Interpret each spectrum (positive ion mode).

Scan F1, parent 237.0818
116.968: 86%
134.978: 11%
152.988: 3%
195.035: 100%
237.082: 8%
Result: Reads as calcium adduct ion (CaC8H21O3S+). (p = 0.93). Elutes at 1210 s.

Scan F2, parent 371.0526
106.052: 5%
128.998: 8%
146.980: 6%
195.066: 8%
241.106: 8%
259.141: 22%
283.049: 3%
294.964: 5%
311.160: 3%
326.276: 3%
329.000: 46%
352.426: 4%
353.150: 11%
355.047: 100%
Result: Likely metal adduct ion. This scan alone may not settle the call. (p = 0.76). Elutes at 1215 s.

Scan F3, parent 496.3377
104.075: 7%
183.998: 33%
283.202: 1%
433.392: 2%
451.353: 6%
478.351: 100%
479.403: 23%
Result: Tentative composition C24H51NO7P+. This scan alone may not settle the call. Much of the strong signal is not assigned to this ion. Elutes at 1218 s.

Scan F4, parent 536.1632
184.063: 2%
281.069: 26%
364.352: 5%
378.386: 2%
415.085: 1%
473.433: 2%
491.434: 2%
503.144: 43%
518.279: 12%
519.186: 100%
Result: Likely siloxane background ion. This scan alone may not settle the call. (p = 0.93). Elutes at 1220 s.

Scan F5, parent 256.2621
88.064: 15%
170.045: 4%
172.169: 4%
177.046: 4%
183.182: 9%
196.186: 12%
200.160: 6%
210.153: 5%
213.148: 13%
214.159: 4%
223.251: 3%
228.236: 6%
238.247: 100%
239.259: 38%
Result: Tentative composition C16H34NO+. Much of the strong signal is not assigned to this ion. Elutes at 1230 s.

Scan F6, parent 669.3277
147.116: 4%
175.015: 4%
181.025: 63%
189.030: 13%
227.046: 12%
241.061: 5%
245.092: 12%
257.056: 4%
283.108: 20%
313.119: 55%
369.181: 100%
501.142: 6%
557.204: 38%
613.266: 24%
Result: Precursor loses C4H8 to 613.266. Formula candidates: C41H46N2NaO5+ (100% of fragment height). Elutes at 1230 s.

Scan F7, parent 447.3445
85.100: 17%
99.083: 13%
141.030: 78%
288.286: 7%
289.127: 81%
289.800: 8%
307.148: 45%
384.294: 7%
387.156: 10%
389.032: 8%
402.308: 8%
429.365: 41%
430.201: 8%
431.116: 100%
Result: Tentative composition C28H47O4+. Much of the strong signal is not assigned to this ion. Elutes at 1241 s.

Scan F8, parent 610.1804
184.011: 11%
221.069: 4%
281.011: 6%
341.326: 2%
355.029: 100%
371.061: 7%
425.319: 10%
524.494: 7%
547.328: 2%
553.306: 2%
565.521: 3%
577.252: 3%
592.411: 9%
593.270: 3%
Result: Likely siloxane background ion. This scan alone may not settle the call. (p = 0.93). Elutes at 1247 s.

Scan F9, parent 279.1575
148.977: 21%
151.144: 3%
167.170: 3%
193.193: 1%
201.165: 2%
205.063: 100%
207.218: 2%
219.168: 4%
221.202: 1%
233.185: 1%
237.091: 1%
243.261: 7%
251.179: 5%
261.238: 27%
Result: Ion formula C16H23O4+; adduct and structure open. This scan alone may not settle the call. Much of the strong signal is not assigned to this ion. Elutes at 1250 s.

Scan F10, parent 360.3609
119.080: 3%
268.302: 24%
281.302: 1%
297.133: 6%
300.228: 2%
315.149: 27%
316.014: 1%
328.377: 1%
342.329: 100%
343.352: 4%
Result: Ion formula C25H46N+; adduct and structure open. This scan alone may not settle the call. Elutes at 1255 s.

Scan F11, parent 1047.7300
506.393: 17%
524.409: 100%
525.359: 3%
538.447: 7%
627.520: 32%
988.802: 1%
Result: Ion formula C52H109N2O14P2+; adduct and structure open. This scan alone may not settle the call. Much of the strong signal is not assigned to this ion. Elutes at 1261 s.

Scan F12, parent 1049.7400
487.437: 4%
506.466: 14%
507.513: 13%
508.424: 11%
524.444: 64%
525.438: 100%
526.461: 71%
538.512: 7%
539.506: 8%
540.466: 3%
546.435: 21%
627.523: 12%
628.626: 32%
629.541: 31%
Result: Tentative composition C52H109N2O14P2+. What was isolated is the M+2 isotope of that ion. Elutes at 1274 s.

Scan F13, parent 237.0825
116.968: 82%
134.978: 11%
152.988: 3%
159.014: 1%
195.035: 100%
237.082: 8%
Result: Reads as calcium adduct ion (CaC8H21O3S+). (p = 0.93). Elutes at 1278 s.

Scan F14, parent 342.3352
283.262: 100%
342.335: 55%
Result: Ion formula C21H44NO2+; adduct and structure open. This scan alone may not settle the call. (p = 0.96). Elutes at 1285 s.
Fragment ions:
- 283.262 = C18H35O2+ (loss of C3H9N)
- 342.335 = C21H44NO2+ precursor
Structure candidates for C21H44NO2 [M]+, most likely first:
- hexadecanoylcholine, CCCCCCCCCCCCCCCC(=O)OCC[N+](C)(C)C, p=0.11
- none of these, p=0.89

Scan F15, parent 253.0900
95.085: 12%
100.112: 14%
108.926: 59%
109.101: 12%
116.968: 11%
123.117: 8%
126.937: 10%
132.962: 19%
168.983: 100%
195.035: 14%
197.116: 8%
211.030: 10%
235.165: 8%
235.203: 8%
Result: By mass alone: 123.117 C9H15+, 109.101 C8H13+, 95.085 C7H11+. Elutes at 1292 s.

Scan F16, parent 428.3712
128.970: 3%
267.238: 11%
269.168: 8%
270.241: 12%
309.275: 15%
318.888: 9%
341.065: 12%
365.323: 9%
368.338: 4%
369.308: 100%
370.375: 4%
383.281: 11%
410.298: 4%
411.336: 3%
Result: Tentative composition C25H50NO4+. Much of the strong signal is not assigned to this ion. Elutes at 1298 s.

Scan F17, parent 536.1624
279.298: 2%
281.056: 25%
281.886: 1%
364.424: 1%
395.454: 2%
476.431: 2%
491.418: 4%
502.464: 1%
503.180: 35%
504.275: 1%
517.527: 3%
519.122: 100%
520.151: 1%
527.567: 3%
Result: Likely siloxane background ion. This scan alone may not settle the call. (p = 0.93). Elutes at 1299 s.

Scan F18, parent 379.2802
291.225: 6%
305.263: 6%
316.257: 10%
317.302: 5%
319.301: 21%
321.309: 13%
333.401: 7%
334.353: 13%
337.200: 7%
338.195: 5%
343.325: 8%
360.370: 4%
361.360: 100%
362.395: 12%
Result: Ion formula C21H40NaO4+; adduct and structure open. This ion alone may not settle the call. Much of the strong signal is not assigned to this ion. Elutes at 1314 s.

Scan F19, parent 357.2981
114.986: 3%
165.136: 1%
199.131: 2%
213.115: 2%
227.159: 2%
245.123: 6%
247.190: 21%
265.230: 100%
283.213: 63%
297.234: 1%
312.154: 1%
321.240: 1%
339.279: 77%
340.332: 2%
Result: Ion formula C21H41O4+; adduct and structure open. This scan alone may not settle the call. Much of the strong signal is not assigned to this ion. Elutes at 1316 s.

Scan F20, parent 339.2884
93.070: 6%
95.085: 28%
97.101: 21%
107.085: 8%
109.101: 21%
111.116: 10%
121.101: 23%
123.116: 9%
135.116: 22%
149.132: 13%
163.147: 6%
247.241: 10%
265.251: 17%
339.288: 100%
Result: C21H39O3+; most likely C21H40O4 as [M+H-H2O]+. No structure assigned. (p = 0.84). Elutes at 1321 s.
Fragment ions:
- 93.070 = C7H9+
- 95.085 = C7H11+
- 97.101 = C7H13+
- 107.085 = C8H11+
- 109.101 = C8H13+
- 111.116 = C8H15+
- 121.101 = C9H13+
- 123.116 = C9H15+
- 135.116 = C10H15+
- 149.132 = C11H17+
- 163.147 = C12H19+
- 247.241 = C18H31+ (loss of C3H8O3)
- 265.251 = C18H33O+ (loss of C3H6O2)
- 339.288 = C21H39O3+ precursor

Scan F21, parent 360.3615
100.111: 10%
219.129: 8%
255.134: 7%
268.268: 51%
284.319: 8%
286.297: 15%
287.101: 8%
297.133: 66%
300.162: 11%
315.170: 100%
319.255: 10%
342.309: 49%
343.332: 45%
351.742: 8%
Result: Ion formula C25H46N+; adduct and structure open. This scan alone may not settle the call. Much of the strong signal is not assigned to this ion. Elutes at 1324 s.

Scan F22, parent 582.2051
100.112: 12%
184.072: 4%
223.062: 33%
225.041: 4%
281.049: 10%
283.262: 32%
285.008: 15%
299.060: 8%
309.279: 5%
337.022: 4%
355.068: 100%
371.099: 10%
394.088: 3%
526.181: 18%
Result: Likely siloxane background ion. (p = 0.95). Elutes at 1325 s.

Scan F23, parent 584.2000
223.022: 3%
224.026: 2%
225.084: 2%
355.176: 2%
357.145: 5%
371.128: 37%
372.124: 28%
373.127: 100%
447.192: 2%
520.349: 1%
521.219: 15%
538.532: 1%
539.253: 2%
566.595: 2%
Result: Formula candidates: C27H35N3NaO8S+ (88% of fragment height). Elutes at 1327 s.

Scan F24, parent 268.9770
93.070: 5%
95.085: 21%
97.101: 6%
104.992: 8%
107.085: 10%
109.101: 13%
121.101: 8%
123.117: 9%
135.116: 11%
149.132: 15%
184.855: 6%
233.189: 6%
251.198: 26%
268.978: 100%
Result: Not annotated. Elutes at 1337 s.

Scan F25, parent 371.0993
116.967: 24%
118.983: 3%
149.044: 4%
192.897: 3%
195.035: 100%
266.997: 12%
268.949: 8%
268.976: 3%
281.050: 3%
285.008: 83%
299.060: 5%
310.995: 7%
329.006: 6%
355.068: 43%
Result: Likely siloxane background ion. (p = 0.95). Elutes at 1339 s.

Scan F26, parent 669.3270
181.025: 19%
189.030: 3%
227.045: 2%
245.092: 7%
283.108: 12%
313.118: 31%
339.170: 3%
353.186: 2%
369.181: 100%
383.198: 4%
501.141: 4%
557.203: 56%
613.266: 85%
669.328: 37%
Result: Precursor loses C4H8 to 613.266. Formula candidates: C41H46N2NaO5+ (100% of fragment height). Elutes at 1345 s.

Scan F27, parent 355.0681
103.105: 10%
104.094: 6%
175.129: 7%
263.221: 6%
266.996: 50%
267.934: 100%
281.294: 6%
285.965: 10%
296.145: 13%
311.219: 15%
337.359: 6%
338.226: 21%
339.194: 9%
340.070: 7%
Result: Likely siloxane background ion. This scan alone may not settle the call. (p = 0.93). Elutes at 1352 s.

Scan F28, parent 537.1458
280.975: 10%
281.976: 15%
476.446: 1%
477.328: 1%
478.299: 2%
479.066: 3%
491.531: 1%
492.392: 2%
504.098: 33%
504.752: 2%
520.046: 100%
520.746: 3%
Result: Likely siloxane background ion. This scan alone may not settle the call. (p = 0.93). Elutes at 1357 s.

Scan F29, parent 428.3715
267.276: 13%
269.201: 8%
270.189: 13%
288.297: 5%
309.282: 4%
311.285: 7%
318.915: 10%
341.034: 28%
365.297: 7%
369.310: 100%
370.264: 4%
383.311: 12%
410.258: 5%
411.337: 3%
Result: Tentative composition C25H50NO4+. Much of the strong signal is not assigned to this ion. Elutes at 1358 s.

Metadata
Organism or sample type: Mus musculus
Instrument: LTQ Orbitrap Velos
Preparation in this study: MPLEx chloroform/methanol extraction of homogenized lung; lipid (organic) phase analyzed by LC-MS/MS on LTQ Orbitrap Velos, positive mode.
Time: 4 days
Method: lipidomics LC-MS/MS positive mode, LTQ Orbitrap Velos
Material: lung
Dataset: Mouse lung lipidome response to a wild type infectious clone of H7N9 Influenza virus and mutants
